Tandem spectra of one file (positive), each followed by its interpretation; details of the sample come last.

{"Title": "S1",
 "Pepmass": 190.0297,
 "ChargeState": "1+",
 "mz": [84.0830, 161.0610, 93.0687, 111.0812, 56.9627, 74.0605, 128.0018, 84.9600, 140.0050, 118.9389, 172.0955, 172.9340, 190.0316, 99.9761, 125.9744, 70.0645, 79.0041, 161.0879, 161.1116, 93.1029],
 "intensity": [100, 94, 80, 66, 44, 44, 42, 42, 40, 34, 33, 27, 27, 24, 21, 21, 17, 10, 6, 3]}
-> Unknown. Retention 7.3 min.

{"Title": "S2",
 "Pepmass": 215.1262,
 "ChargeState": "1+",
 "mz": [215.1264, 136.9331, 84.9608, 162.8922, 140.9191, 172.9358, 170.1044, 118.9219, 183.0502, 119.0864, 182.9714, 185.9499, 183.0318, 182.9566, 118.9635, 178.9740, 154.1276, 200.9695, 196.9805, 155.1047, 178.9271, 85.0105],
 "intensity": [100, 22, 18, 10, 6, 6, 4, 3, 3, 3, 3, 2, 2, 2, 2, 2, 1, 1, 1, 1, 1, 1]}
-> Losses from the precursor: CH3NO to 170.1044. Retention 7.6 min.

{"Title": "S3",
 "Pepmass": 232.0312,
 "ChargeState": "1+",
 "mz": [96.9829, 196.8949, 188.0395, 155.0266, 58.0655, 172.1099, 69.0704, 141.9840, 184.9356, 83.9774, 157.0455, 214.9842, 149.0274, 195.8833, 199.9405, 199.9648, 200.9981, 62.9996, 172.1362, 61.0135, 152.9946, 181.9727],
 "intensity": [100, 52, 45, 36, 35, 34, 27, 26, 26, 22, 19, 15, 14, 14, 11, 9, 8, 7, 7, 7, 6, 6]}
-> Unknown. Retention 7.1 min.

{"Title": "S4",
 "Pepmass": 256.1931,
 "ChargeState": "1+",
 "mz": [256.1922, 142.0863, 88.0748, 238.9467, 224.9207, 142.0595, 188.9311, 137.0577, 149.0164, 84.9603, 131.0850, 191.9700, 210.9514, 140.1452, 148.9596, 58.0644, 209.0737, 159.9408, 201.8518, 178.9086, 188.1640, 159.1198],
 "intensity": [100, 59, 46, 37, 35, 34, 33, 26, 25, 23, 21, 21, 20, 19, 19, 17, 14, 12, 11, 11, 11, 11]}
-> Unassigned. Retention 7.2 min.

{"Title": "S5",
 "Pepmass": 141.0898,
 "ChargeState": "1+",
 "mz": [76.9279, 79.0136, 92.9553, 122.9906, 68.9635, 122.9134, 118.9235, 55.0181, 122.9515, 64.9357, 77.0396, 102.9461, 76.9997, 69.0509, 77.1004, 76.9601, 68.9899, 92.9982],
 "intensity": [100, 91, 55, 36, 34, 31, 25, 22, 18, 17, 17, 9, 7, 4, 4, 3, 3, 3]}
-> No annotation. Retention 7.0 min.

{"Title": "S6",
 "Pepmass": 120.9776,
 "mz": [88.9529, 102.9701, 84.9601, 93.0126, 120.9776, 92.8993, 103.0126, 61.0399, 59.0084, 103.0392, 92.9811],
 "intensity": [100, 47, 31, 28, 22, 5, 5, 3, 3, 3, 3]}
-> Likely inorganic or metal-containing ion. Retention 7.4 min.

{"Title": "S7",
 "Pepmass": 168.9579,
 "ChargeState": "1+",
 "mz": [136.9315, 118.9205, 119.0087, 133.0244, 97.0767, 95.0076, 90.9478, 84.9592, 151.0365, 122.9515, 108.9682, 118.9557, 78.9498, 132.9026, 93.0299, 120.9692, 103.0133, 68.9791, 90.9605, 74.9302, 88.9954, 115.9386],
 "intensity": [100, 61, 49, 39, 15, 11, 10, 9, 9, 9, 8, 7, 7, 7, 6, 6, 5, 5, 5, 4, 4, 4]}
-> Likely inorganic or metal-containing ion. Retention 6.9 min.

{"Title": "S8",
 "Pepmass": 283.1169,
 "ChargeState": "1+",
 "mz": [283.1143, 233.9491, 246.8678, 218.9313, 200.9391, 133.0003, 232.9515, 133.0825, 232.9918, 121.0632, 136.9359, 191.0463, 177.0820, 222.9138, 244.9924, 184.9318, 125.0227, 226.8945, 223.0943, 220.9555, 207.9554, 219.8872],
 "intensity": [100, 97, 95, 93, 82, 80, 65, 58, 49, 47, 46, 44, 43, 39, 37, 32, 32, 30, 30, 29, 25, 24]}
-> Losses from the precursor: C2H4O2 to 223.0943, C6H10O5 to 121.0632. Retention 7.5 min.

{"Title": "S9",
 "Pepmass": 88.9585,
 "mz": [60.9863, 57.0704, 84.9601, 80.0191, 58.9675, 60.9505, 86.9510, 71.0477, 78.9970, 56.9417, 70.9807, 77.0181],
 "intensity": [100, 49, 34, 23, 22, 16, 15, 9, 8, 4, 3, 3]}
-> Likely inorganic or metal-containing ion. Retention 6.8 min.

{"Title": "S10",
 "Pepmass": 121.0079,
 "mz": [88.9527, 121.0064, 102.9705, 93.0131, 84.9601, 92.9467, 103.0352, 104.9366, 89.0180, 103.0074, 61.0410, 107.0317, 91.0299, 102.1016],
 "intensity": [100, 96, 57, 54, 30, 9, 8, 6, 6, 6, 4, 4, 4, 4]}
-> Likely inorganic or metal-containing ion. Retention 6.9 min.

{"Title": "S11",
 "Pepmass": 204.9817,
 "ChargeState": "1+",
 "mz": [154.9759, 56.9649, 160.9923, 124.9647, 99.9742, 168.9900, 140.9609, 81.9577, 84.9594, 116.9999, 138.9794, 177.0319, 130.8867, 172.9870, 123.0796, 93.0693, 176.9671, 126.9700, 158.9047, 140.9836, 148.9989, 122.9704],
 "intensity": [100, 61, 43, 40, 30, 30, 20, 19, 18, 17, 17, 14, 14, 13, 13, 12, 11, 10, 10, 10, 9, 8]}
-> Likely inorganic or metal-containing ion. Retention 6.8 min.

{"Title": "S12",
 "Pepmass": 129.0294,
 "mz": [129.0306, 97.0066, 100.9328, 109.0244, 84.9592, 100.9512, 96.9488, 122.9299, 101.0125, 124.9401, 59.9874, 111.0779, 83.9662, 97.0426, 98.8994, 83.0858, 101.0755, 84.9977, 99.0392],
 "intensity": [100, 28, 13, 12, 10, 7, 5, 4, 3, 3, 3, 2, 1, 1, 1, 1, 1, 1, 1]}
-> Likely inorganic or metal-containing ion. This scan alone may not settle the call. Retention 7.2 min.

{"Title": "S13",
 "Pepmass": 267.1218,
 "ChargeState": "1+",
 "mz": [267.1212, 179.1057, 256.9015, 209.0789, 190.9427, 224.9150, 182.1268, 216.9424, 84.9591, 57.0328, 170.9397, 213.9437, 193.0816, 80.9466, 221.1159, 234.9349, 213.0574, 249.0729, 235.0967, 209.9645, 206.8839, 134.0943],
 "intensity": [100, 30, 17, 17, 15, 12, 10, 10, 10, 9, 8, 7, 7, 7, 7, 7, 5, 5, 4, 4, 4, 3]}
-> Ion formula probably C12H20NaO5+. This spectrum alone may not be enough to confirm it. Retention 7.2 min.

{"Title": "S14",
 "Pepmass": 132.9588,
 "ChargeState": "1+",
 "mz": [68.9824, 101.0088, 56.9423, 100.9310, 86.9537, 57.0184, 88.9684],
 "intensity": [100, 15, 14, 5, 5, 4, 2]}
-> Likely inorganic or metal-containing ion. Retention 6.9 min.

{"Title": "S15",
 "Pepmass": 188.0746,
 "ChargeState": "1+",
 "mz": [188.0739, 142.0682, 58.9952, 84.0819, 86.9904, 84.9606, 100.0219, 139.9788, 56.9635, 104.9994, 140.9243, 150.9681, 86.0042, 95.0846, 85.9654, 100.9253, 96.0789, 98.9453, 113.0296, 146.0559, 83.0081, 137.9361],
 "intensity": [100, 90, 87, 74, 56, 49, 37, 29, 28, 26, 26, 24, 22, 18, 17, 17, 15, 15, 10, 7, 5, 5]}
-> Ion C8H14NO2S+, likely [M+H]+ of C8H13NO2S; structure open. Class: Carboxylic acids and derivatives. Retention 7.3 min.
Peak assignments: m/z 188.0739 precursor | m/z 142.0682 C7H12NS+ (loss of CH2O2) | m/z 100.0219 C4H6NS+ (loss of C4H8O2) | m/z 86.9904 C3H3OS+ | m/z 84.0819 C5H10N+ | m/z 58.9952 C2H3S+

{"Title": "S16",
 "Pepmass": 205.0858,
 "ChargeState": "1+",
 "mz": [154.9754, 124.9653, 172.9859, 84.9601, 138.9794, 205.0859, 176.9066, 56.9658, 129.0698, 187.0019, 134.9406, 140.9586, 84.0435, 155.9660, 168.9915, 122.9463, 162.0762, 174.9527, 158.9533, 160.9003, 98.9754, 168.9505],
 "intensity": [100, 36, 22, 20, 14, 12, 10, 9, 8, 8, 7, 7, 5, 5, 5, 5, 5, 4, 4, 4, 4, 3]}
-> Likely inorganic or metal-containing ion. Retention 7.3 min.

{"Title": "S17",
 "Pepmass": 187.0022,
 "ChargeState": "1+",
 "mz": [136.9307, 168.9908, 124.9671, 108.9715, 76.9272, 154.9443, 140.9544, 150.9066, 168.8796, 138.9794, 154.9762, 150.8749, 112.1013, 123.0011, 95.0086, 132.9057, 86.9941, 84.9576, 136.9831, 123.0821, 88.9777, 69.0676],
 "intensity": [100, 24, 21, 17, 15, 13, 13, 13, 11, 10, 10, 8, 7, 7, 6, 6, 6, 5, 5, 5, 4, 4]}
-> Likely inorganic or metal-containing ion. Retention 6.8 min.

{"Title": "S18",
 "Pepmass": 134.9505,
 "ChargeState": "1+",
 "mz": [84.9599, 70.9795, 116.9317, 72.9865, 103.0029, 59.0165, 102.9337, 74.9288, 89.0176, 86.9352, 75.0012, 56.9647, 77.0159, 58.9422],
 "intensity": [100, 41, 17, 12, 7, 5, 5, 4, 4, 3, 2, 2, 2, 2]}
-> Likely inorganic or metal-containing ion. Retention 7.3 min.

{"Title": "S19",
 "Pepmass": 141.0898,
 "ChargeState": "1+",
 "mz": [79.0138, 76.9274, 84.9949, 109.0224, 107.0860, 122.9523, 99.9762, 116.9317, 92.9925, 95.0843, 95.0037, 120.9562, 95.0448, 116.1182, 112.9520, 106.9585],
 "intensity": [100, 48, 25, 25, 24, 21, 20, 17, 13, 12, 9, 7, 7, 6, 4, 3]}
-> Losses from the precursor: CH2O2 to 95.0843. Retention 7.5 min.

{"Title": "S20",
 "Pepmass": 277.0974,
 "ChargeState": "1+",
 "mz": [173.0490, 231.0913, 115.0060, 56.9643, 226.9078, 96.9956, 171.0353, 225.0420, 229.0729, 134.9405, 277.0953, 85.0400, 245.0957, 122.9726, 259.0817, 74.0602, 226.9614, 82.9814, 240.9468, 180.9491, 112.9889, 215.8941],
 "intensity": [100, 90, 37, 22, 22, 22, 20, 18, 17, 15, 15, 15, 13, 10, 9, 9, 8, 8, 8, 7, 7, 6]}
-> Probably not a sample metabolite as such: calcium adduct ion, CaC10H21O6+. Retention 7.3 min.

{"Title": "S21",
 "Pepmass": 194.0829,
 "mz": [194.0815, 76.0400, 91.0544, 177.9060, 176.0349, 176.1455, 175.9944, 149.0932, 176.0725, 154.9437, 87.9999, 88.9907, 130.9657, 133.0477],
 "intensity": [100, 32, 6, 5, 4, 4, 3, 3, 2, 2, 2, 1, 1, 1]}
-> Tentatively Phenylacetylglycine, O=C(O)CNC(=O)Cc1ccccc1 (C10H11NO3, [M+H]+). This scan alone may not settle the call. Retention 7.1 min.
Ranked candidates for C10H11NO3 [M+H]+: Phenylacetylglycine, O=C(O)CNC(=O)Cc1ccccc1 (0.52) | something else (0.48)
Peak assignments: m/z 194.0815 precursor | m/z 91.0544 C7H7+ | m/z 76.0400 C2H6NO2+

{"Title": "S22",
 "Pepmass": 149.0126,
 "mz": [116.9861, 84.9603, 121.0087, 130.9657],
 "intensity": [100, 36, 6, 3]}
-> Likely inorganic or metal-containing ion. Retention 6.9 min.

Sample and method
Source: Mus musculus
Instrument: 6545 Q-TOF LC/MS
Study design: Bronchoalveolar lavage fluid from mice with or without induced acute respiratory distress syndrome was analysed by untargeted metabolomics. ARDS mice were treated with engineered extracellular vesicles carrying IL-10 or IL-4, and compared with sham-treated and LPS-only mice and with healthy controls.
Treatment: sham
Extract: chloroform-methanol-water (1:3:1)
Latitude and longitude as deposited: 40.00 N, 83.02 W
Material: bronchoalveolar lavage fluid
Health: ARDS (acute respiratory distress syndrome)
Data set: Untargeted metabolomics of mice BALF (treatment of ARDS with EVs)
Tags: BALF, Mouse, ARDS, Lung inflammation, Extracellular vesicles
